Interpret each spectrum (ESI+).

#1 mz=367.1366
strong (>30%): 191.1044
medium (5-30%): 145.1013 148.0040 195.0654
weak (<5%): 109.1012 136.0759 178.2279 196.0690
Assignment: Best ion formula, uncertain: C16H24NaO8+. Confidence 0.69. Collision energy 40.
Peaks: 109.1012 C8H13+; 145.1013 C11H13+; 191.1044 C10H16NaO2+; 195.0654 C10H11O4+

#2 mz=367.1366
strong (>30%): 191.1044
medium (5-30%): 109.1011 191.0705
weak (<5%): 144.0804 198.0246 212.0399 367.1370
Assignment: Best ion formula, uncertain: C16H24NaO8+. Confidence 0.65. Collision energy 40.
Peaks: 109.1011 C8H13+; 191.0705 C11H11O3+; 191.1044 C10H16NaO2+; 367.1370 C16H24NaO8+ precursor

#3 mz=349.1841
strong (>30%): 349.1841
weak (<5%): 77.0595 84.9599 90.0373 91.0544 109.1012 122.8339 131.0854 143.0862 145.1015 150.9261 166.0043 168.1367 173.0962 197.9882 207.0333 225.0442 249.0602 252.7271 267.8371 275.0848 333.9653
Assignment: Best ion formula, uncertain: C14H30NaO8+. This ion alone may not settle the call. Collision energy 40.

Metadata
Source given for the study: Homo sapiens
Study: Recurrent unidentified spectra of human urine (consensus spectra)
